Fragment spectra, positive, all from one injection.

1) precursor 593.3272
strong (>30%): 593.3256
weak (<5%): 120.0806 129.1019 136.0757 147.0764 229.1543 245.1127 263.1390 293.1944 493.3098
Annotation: C26H46N6NaO8+; most likely C26H46N6O8 as [M+Na]+. No structure assigned. This ion alone may not settle the call. It comes off at 157 s.
Peak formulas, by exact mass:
120.0806 = C8H10N+
129.1019 = C6H13N2O+
136.0757 = C8H10NO+
147.0764 = C5H11N2O3+
229.1543 = C11H21N2O3+
263.1390 = C14H19N2O3+
293.1944 = C13H26N4NaO2+
493.3098 = C22H42N6NaO5+
593.3256 = C26H46N6NaO8+ (precursor)

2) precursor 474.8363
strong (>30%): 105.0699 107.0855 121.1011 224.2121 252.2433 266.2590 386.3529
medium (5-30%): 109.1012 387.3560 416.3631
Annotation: Small ions: 121.1011 C9H13+, 109.1012 C8H13+, 107.0855 C8H11+, 105.0699 C8H9+. No confident formula. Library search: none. It comes off at 384 s.

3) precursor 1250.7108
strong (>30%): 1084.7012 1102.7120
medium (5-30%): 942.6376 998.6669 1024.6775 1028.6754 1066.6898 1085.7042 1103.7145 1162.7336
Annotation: Best ion formula, uncertain: C62H105N3NaO21+. It comes off at 406 s.

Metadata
MS platform: Q Exactive
Sample metadata: run type: pooled QC; method: C18 reversed phase, positive mode DDA, Q Exactive
Data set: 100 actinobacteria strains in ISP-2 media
